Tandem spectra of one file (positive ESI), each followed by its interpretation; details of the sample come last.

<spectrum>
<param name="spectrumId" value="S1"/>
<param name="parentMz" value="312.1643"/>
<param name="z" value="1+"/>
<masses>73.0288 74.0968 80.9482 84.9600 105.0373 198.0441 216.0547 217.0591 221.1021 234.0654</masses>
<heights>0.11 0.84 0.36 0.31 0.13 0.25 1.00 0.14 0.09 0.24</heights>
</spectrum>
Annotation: Ion formula probably C12H26NO8+. A better scan would help confirm this. Much of the strong signal is not assigned to this ion. Eluted at 1.0 min.

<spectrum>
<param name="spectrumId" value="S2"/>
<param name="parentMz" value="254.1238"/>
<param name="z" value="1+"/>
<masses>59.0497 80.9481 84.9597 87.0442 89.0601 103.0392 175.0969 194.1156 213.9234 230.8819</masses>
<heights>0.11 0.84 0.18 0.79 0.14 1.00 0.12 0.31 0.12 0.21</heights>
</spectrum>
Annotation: C9H20NO7+; most likely C9H16O7 as [M+NH4]+. No structure assigned. Confidence 0.86. Eluted at 1.4 min.
Fragment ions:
175.0969: C8H15O4+ loss of CH5NO3
103.0392: C4H7O3+ loss of C5H13NO4
89.0601: C4H9O2+ loss of C5H11NO5
87.0442: C4H7O2+ loss of C5H13NO5
59.0497: C3H7O+ loss of C6H13NO6

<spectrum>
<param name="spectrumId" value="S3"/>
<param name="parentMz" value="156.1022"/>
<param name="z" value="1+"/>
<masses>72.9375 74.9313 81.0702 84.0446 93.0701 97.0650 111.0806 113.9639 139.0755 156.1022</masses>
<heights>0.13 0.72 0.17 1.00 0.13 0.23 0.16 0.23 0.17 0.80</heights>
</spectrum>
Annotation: C8H14NO2+; most likely C8H13NO2 as [M+H]+. No structure assigned. Confidence 0.79. Eluted at 1.4 min.
Fragment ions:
156.1022: C8H14NO2+ (precursor)
139.0755: C8H11O2+ loss of NH3
111.0806: C7H11O+ loss of CH3NO
97.0650: C6H9O+ loss of C2H5NO
93.0701: C7H9+ loss of CH5NO2
84.0446: C4H6NO+ loss of C4H8O
81.0702: C6H9+ loss of C2H5NO2

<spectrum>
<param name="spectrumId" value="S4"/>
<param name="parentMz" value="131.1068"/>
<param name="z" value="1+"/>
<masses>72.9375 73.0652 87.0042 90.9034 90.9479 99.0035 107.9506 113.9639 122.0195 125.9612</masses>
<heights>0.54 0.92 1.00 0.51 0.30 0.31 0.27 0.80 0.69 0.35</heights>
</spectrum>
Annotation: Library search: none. No formula scored well. Fragments with one fitting formula: 73.0652 C4H9O+. Eluted at 1.5 min.

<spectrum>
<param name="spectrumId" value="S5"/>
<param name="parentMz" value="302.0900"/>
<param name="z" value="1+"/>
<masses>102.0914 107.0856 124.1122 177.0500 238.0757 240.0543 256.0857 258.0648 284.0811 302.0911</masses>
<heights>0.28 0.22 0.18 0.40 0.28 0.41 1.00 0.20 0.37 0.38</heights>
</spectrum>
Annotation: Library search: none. No formula scored well. Mass differences fit CH2O2 to 256.0857. Fragments with one fitting formula: 124.1122 C8H14N+, 107.0856 C8H11+. Eluted at 1.6 min.

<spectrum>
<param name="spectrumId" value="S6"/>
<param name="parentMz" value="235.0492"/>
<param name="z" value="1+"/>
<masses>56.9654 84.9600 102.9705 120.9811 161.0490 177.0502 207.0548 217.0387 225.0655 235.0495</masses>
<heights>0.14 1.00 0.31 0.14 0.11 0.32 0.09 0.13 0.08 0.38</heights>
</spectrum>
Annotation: Probably not a sample metabolite as such: calcium adduct ion, CaC7H15O6+. Confidence 0.65. Eluted at 1.6 min.

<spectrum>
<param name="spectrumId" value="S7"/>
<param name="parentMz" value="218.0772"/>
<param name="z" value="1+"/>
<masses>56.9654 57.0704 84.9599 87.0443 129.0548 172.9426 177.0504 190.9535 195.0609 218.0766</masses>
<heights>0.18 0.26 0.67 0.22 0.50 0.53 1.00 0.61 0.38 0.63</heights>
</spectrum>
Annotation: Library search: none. No formula scored well. Fragments with one fitting formula: 87.0443 C4H7O2+. Eluted at 1.7 min.

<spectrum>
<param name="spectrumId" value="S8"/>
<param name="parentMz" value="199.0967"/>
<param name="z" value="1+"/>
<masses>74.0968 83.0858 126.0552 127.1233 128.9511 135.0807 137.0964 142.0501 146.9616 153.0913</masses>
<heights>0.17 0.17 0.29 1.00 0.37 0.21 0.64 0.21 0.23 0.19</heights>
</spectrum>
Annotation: C10H15O4+; most likely C10H14O4 as [M+H]+. No structure assigned. Much of the strong signal is not assigned to this ion. Eluted at 1.8 min.

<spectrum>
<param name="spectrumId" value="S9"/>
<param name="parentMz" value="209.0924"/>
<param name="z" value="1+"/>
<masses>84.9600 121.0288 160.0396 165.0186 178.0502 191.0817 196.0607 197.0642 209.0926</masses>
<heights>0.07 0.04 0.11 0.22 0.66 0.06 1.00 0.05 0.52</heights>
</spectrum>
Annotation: C10H13N2O3+; most likely C10H12N2O3 as [M+H]+. No structure assigned. Eluted at 1.8 min.

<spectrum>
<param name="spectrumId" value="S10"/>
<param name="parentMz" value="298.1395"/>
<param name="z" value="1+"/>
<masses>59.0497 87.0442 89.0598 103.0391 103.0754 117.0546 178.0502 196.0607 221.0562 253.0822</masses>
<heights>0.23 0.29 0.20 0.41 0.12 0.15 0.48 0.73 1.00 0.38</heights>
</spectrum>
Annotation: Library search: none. Ranked ion formulas (unconfirmed): C13H20N3O5+ (score 0.60, explains 92%). If right, neutral C13H19N3O5, [M+H]+. If C13H20N3O5+: assigned ions: 253.0822 C11H13N2O5+, 221.0562 C10H9N2O4+, 196.0607 C9H10NO4+, 178.0502 C9H8NO3+, 117.0546 C5H9O3+, 103.0754 C5H11O2+, 103.0391 C4H7O3+, 89.0598 C4H9O2+, 87.0442 C4H7O2+, 59.0497 C3H7O+. Mass differences fit C2H7N to 253.0822. Eluted at 1.8 min.

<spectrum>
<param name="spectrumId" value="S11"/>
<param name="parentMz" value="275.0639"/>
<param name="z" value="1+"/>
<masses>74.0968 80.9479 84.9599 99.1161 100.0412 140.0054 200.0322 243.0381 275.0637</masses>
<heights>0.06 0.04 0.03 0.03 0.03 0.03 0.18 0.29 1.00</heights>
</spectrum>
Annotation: C11H12N2NaO5+; most likely C11H12N2O5 as [M+Na]+. No structure assigned. Another ion of the same compound would help confirm this. Confidence 0.87. Eluted at 1.8 min.
Fragment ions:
275.0637: C11H12N2NaO5+ (precursor)
243.0381: C10H8N2NaO4+ loss of CH4O
200.0322: C9H7NNaO3+ loss of C2H5NO2

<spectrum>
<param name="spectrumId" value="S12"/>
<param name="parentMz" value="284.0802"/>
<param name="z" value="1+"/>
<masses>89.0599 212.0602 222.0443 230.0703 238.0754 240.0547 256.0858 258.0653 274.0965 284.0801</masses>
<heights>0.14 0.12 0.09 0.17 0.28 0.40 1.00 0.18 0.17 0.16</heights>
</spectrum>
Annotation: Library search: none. Ranked ion formulas (unconfirmed): C9H18NO7S+ (score 0.58, explains 75%); C12H15ClN3O3+ (score 0.19, explains 78%). If right, neutral C9H17NO7S, [M+H]+. If C9H18NO7S+: fragments: 258.0653 C7H16NO7S+, 256.0858 C8H18NO6S+, 240.0547 C7H14NO6S+, 238.0754 C8H16NO5S+, 230.0703 C6H16NO6S+, 222.0443 C7H12NO5S+, 212.0602 C6H14NO5S+, 89.0599 C4H9O2+. Mass differences fit CO to 256.0858, CH2O2 to 238.0754. Eluted at 1.9 min.

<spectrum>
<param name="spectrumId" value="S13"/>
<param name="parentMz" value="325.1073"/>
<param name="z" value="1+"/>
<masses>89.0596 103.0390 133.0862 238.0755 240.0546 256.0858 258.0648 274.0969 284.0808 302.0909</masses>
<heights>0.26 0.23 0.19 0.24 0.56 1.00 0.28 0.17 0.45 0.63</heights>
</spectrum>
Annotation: Likely metal adduct ion. Confidence 0.55. Eluted at 1.9 min.

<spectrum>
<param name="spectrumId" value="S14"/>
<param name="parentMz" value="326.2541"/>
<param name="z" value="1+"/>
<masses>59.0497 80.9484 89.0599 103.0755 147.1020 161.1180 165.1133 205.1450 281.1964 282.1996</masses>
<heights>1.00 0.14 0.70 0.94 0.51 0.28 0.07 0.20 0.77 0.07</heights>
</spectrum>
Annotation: Ion formula probably C15H36NO6+. Confidence 0.62. Eluted at 2.0 min.
Fragment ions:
281.1964: C13H29O6+ loss of C2H7N
165.1133: C7H17O4+ loss of C8H19NO2
161.1180: C8H17O3+ loss of C7H19NO3
147.1020: C7H15O3+ loss of C8H21NO3
103.0755: C5H11O2+
89.0599: C4H9O2+
59.0497: C3H7O+

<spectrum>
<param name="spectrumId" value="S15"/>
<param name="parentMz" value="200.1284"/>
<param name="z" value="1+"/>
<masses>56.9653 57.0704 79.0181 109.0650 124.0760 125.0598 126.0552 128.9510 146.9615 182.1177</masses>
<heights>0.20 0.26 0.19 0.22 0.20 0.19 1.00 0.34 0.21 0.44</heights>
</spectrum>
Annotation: C10H18NO3+; most likely C10H17NO3 as [M+H]+. No structure assigned. Confidence 0.70. Eluted at 2.0 min.
Fragment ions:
182.1177: C10H16NO2+ loss of H2O
126.0552: C6H8NO2+ loss of C4H10O
125.0598: C7H9O2+ loss of C3H9NO
124.0760: C7H10NO+ loss of C3H8O2
109.0650: C7H9O+ loss of C3H9NO2
79.0181: C5H3O+ loss of C5H15NO2
57.0704: C4H9+ loss of C6H9NO3

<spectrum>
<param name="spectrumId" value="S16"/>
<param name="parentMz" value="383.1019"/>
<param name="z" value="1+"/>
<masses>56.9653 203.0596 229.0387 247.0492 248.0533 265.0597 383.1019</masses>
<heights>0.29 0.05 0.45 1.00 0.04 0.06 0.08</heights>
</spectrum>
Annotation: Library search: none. Ranked ion formulas (unconfirmed): C15H19N4O6S+ (score 0.52, explains 78%). If right, neutral C15H18N4O6S, [M+H]+. If C15H19N4O6S+: fragments: 265.0597 C7H13N4O5S+, 247.0492 C7H11N4O4S+, 229.0387 C7H9N4O3S+. Eluted at 2.1 min.

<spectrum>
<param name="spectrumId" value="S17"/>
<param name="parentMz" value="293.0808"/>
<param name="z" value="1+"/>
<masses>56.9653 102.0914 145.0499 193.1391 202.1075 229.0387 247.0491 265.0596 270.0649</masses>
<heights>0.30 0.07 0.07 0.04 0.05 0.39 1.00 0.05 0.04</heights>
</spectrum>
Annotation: Likely metal adduct ion. Confidence 0.62. Eluted at 2.1 min.

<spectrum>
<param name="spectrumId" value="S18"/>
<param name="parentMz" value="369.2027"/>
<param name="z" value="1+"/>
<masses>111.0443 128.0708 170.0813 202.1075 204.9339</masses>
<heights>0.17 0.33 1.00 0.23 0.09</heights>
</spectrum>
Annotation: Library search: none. Ranked ion formulas (unconfirmed): C18H29N2O6+ (score 0.65, explains 76%). If right, neutral C18H28N2O6, [M+H]+. If C18H29N2O6+: fragment formulas: 202.1075 C9H16NO4+, 170.0813 C8H12NO3+, 128.0708 C6H10NO2+, 111.0443 C6H7O2+. Eluted at 2.1 min.

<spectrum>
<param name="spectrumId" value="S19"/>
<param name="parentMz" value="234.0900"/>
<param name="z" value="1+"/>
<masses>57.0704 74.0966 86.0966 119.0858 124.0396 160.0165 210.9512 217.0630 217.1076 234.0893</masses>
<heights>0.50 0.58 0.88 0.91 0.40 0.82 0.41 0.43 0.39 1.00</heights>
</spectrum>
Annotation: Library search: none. No formula scored well. Mass differences fit NH3 to 217.0630. Fragments with one fitting formula: 119.0858 C9H11+, 86.0966 C5H12N+, 74.0966 C4H12N+, 57.0704 C4H9+. Often a marker: 86.0966 (leucine or isoleucine immonium); isomers are possible. Eluted at 2.2 min.

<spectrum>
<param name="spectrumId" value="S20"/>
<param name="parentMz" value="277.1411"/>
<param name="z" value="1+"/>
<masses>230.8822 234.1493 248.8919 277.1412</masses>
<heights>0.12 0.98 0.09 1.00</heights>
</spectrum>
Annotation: The ion is C14H22NaO4+. Another ion of the same compound would help confirm this. Eluted at 2.3 min.

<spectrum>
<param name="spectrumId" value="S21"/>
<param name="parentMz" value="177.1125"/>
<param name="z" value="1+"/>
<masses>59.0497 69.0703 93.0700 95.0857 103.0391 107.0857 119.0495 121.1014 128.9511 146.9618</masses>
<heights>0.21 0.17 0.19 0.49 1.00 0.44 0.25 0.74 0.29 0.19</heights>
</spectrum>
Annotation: [M+H]+ of C8H16O4; best candidate, uncertain: (2-butoxyethoxy)acetic acid, CCCCOCCOCC(=O)O. A better scan would help confirm this. Confidence 0.66. Eluted at 2.3 min.
Ranked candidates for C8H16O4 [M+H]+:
(2-butoxyethoxy)acetic acid, CCCCOCCOCC(=O)O: 0.66
none of these: 0.34
Fragment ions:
103.0391: C4H7O3+ loss of C4H10O
95.0857: C7H11+ loss of CH6O4
93.0700: C7H9+ loss of CH8O4
69.0703: C5H9+ loss of C3H8O4
59.0497: C3H7O+ loss of C5H10O3

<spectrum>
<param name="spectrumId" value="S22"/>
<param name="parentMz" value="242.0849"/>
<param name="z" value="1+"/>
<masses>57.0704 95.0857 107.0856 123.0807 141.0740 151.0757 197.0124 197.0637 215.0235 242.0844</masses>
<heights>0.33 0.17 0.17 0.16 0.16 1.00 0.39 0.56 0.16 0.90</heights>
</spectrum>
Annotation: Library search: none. No formula scored well. Mass differences fit CH3NO to 197.0637. Fragments with one fitting formula: 123.0807 C8H11O+, 107.0856 C8H11+, 95.0857 C7H11+, 57.0704 C4H9+. Eluted at 2.4 min.

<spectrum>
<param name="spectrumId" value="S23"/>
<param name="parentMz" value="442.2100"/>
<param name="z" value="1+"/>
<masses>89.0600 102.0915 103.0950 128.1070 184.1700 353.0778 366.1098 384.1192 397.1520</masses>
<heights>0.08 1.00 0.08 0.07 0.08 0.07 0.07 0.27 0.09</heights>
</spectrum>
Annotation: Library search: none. Ranked ion formulas (unconfirmed): C21H32NO9+ (score 0.09, explains 63%). Fragments with one fitting formula: 102.0915 C5H12NO+, 89.0600 C4H9O2+. Eluted at 2.4 min.

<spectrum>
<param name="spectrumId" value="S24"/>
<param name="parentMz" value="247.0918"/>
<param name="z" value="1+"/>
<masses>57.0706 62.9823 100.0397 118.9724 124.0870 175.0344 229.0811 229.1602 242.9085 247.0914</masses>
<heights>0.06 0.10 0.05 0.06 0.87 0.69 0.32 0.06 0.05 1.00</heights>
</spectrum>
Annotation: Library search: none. No formula scored well. Mass differences fit H2O to 229.0811. Fragments with one fitting formula: 124.0870 C6H10N3+, 100.0397 C4H6NO2+, 57.0706 C4H9+. Eluted at 2.5 min.

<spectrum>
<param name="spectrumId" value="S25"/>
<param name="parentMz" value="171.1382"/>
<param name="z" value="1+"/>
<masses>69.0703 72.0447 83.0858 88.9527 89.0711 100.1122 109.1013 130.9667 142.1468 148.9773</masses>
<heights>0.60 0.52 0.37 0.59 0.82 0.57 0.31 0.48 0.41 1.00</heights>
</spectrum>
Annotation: The ion is C10H19O2+. Much of the strong signal is not assigned to this ion. Eluted at 2.7 min.

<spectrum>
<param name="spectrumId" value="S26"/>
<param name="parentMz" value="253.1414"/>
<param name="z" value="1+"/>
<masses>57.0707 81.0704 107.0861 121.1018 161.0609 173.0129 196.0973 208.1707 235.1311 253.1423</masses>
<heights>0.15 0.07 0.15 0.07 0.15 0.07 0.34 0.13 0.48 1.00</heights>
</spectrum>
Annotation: Ion formula probably C12H22NaO4+. Confidence 0.59. Eluted at 2.8 min.
Fragment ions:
253.1423: C12H22NaO4+ (precursor)
235.1311: C12H20NaO3+ loss of H2O
121.1018: C9H13+ loss of C3H9NaO4
107.0861: C8H11+ loss of C4H11NaO4
81.0704: C6H9+ loss of C6H13NaO4
57.0707: C4H9+ loss of C8H13NaO4

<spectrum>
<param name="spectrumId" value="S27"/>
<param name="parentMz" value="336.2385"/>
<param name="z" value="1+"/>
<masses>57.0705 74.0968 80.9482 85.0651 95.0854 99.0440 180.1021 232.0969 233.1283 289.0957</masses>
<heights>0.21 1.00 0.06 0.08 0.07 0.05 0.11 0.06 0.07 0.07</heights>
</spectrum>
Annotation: Ion formula probably C16H34NO6+. Another ion of the same compound would help confirm this. Confidence 0.51. Eluted at 2.8 min.
Fragment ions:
180.1021: C10H14NO2+ loss of C6H20O4
99.0440: C5H7O2+
95.0854: C7H11+
85.0651: C5H9O+
57.0705: C4H9+

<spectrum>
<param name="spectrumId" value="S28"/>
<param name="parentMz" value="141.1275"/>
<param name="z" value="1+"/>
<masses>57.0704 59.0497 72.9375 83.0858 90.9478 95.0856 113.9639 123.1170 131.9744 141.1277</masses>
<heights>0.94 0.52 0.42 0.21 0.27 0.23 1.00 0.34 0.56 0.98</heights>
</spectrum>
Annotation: C9H17O+; most likely C9H16O as [M+H]+. No structure assigned. Confidence 0.95. Eluted at 2.9 min.
Fragment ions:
141.1277: C9H17O+ (precursor)
123.1170: C9H15+ loss of H2O
95.0856: C7H11+ loss of C2H6O
83.0858: C6H11+ loss of C3H6O
59.0497: C3H7O+ loss of C6H10
57.0704: C4H9+ loss of C5H8O

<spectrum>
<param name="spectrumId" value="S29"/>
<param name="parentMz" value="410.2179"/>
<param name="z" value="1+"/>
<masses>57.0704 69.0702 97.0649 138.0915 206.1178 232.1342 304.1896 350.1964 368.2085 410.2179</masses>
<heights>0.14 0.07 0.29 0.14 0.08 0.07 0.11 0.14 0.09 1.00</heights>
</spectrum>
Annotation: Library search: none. Ranked ion formulas (unconfirmed): C21H32NO7+ (score 0.81, explains 100%). If C21H32NO7+: assigned ions: 368.2085 C19H30NO6+, 350.1964 C19H28NO5+, 304.1896 C18H26NO3+, 232.1342 C14H18NO2+, 206.1178 C12H16NO2+, 97.0649 C6H9O+, 69.0702 C5H9+, 57.0704 C4H9+. Mass differences fit C2H2O to 368.2085, C2H4O2 to 350.1964. Eluted at 3.0 min.

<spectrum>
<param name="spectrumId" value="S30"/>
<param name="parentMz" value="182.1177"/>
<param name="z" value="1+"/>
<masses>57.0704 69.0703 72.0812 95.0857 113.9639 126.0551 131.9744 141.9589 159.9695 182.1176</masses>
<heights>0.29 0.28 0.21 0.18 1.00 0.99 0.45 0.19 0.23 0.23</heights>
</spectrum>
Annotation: C10H16NO2+; most likely C10H15NO2 as [M+H]+. No structure assigned. Confidence 0.84. Eluted at 3.0 min.
Fragment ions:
182.1176: C10H16NO2+ (precursor)
126.0551: C6H8NO2+ loss of C4H8
95.0857: C7H11+ loss of C3H5NO2
72.0812: C4H10N+ loss of C6H6O2
69.0703: C5H9+ loss of C5H7NO2
57.0704: C4H9+ loss of C6H7NO2

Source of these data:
Source given for the study: environmental samples
Instrument: Q Exactive
Preparation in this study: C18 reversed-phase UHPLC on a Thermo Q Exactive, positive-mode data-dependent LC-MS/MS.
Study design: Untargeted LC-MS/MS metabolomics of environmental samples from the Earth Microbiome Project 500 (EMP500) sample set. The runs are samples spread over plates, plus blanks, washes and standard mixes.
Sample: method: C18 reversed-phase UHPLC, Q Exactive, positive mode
Data set: EMP 500 Metabolomics
Tags: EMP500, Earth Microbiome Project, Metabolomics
